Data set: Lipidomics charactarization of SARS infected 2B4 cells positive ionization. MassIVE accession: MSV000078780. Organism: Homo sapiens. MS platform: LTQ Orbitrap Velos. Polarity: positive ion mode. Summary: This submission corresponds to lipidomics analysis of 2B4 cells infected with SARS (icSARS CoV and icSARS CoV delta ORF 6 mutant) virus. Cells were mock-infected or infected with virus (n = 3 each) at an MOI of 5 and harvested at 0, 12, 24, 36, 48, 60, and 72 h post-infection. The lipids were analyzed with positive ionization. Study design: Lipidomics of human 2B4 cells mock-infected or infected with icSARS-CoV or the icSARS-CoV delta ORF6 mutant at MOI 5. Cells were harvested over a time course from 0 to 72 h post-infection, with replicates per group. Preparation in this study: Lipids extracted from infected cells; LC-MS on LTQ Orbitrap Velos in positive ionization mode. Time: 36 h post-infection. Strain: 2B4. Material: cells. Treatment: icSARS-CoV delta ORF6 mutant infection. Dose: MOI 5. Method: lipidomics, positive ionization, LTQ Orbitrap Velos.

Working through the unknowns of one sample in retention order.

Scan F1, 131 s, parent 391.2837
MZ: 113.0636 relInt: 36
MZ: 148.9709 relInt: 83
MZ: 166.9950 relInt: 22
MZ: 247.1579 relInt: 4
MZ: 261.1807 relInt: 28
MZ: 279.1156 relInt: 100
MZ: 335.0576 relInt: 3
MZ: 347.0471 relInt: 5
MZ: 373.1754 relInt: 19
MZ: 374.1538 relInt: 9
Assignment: Tentative composition C24H39O4+. This scan alone may not settle the call. Much of the strong signal is not assigned to this ion.

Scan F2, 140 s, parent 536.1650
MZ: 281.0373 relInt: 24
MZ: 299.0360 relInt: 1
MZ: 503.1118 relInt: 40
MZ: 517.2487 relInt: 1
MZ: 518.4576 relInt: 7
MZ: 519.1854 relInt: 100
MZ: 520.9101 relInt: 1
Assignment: Reads as siloxane background ion. This scan alone may not settle the call. Estimated probability 0.93.

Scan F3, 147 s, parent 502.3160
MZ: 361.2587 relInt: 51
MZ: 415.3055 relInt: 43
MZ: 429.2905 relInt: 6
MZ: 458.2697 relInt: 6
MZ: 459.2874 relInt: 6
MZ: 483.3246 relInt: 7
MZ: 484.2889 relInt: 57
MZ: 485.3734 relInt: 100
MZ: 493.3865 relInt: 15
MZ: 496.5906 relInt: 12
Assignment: Tentative composition C29H44NO6+. This scan alone may not settle the call. Much of the strong signal is not assigned to this ion.

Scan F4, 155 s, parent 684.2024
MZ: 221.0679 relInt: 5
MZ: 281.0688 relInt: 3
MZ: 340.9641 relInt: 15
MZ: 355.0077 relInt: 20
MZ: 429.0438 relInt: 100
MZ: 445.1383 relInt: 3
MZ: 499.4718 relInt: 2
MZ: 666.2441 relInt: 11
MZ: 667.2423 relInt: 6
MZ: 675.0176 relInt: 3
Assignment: Reads as siloxane background ion. This scan alone may not settle the call. Estimated probability 0.93.

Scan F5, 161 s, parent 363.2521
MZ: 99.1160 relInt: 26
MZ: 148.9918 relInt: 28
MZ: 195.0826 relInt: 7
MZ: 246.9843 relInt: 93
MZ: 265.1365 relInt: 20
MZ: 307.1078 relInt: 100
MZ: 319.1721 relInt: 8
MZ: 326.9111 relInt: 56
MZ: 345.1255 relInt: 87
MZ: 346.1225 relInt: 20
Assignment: Tentative composition C22H35O4+. This scan alone may not settle the call. Much of the strong signal is not assigned to this ion.

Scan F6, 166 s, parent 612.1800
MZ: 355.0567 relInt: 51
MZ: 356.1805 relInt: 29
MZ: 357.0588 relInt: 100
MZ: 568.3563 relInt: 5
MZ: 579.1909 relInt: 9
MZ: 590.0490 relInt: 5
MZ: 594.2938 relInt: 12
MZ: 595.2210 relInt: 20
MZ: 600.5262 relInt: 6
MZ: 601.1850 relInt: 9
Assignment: Reads as siloxane background ion. This scan alone may not settle the call. Estimated probability 0.91.

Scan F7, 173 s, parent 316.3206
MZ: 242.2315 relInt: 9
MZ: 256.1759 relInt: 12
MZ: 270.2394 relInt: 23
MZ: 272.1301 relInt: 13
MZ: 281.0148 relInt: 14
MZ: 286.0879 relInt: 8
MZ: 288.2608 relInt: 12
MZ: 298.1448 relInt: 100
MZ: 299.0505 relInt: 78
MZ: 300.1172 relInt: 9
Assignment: Tentative composition C19H42NO2+. Much of the strong signal is not assigned to this ion.

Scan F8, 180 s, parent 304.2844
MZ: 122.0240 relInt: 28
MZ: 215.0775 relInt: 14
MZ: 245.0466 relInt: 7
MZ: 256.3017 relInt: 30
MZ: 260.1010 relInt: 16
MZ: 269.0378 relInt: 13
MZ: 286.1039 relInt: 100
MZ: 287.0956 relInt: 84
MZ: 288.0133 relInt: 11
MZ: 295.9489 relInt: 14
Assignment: The ion is C17H38NO3+. This scan alone may not settle the call. Much of the strong signal is not assigned to this ion.

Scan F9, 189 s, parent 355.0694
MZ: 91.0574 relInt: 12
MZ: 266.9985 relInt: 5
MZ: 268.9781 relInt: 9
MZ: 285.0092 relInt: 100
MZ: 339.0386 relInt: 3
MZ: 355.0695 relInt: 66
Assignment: Reads as siloxane background ion. Estimated probability 0.95.

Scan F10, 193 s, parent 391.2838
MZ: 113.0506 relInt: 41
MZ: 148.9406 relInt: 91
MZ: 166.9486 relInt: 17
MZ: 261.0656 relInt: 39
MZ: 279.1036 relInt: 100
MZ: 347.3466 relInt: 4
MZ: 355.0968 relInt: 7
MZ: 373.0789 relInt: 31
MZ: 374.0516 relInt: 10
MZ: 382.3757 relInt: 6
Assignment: Tentative composition C24H39O4+. This scan alone may not settle the call. Much of the strong signal is not assigned to this ion.

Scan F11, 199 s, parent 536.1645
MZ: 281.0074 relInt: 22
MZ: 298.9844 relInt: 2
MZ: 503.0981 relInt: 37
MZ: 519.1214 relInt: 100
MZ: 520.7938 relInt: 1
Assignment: Reads as siloxane background ion. This scan alone may not settle the call. Estimated probability 0.93.

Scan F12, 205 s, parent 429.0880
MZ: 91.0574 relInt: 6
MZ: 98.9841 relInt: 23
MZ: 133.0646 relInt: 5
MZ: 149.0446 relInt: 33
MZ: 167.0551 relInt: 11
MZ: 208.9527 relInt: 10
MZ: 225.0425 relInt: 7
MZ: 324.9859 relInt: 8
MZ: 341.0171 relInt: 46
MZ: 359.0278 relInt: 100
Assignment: Reads as siloxane background ion. Estimated probability 0.95.

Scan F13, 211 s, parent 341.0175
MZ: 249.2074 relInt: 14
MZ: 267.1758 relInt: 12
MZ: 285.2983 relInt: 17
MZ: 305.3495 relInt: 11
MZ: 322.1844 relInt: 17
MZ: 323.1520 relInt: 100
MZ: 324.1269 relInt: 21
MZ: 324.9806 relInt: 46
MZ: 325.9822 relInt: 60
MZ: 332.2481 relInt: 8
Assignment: Reads as inorganic or metal-containing ion. This scan alone may not settle the call. Estimated probability 0.76.

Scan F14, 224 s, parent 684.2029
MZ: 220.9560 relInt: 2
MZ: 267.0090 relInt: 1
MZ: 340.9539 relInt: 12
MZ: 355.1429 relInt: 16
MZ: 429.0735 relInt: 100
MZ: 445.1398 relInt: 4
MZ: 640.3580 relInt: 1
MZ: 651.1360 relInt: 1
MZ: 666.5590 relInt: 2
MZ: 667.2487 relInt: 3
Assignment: Reads as siloxane background ion. This scan alone may not settle the call. Estimated probability 0.93.

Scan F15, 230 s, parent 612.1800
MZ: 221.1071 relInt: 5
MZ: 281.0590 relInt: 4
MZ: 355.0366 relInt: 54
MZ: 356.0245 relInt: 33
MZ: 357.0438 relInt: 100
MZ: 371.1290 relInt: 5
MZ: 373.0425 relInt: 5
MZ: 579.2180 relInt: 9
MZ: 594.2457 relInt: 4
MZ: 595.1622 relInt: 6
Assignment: Reads as siloxane background ion. This scan alone may not settle the call. Estimated probability 0.84.
